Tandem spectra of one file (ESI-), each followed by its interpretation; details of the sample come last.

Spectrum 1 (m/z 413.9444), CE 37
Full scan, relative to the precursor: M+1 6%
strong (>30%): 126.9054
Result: Reads as inorganic or metal-containing ion. (p = 0.65). Eluted at 3193 s.

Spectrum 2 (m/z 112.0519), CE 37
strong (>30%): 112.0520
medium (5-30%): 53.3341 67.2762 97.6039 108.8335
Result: Tentative composition C4H6N3O-. This scan alone may not settle the call. Eluted at 3220 s.

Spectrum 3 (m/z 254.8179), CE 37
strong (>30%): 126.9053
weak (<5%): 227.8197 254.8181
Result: Reads as inorganic or metal-containing ion. (p = 0.65). Eluted at 3250 s.

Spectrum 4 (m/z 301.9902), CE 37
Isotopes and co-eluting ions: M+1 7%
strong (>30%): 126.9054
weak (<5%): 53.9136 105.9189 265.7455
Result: Reads as inorganic or metal-containing ion. (p = 0.65). Eluted at 3229 s.

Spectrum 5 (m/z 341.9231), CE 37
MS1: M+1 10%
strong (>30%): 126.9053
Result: Reads as inorganic or metal-containing ion. (p = 0.65). Eluted at 3212 s.

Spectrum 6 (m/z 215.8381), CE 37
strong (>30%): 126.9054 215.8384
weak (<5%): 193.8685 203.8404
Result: Reads as inorganic or metal-containing ion. (p = 0.65). Eluted at 3244 s.

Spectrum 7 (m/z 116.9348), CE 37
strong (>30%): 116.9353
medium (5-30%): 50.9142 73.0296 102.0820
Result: Tentative composition C3H2Br-. Eluted at 3198 s.

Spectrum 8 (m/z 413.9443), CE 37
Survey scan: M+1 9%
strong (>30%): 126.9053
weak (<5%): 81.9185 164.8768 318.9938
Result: Reads as inorganic or metal-containing ion. (p = 0.65). Eluted at 3219 s.

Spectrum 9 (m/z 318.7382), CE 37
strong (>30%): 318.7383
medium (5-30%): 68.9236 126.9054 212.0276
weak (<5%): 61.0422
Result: Reads as inorganic or metal-containing ion. (p = 0.65). Eluted at 3221 s.

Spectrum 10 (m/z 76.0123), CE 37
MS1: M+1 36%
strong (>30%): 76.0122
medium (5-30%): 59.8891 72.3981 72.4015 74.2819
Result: The ion is C2H3O3-. What was isolated is the M+1 isotope of that ion. Eluted at 3245 s.

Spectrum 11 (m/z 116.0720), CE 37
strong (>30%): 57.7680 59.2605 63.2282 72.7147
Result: Tentative composition C5H10NO2-. Possibly formed in the source. Some main peaks are unassigned, so the spectrum may be mixed. The spectrum may be mixed. Eluted at 3220 s.

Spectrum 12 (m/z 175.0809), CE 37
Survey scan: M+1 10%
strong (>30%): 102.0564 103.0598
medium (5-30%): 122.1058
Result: The ion is C7H12NO4-. What was isolated is the M+1 isotope of that ion. Eluted at 3193 s.

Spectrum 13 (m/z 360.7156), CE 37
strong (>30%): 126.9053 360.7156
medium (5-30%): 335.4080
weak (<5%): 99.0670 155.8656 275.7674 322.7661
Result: Reads as inorganic or metal-containing ion. (p = 0.65). Eluted at 3242 s.

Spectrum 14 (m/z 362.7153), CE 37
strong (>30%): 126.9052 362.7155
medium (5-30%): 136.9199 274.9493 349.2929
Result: Reads as inorganic or metal-containing ion. (p = 0.65). Eluted at 3214 s.

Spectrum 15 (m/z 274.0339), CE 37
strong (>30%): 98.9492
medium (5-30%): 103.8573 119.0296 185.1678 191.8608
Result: Reads as inorganic or metal-containing ion. (p = 0.65). Eluted at 3195 s.

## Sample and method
Source: Mus musculus
Instrument: Thermo Q Exactive Plus Orbitrap
Time: 60 min after glutamine
Material: primary hepatocytes
Genotype: GLS2 knockout
Treatment: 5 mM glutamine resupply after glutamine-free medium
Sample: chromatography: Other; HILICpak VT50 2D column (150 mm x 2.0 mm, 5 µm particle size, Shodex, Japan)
Title: GLS2KO vs WT mouse hepatocytes
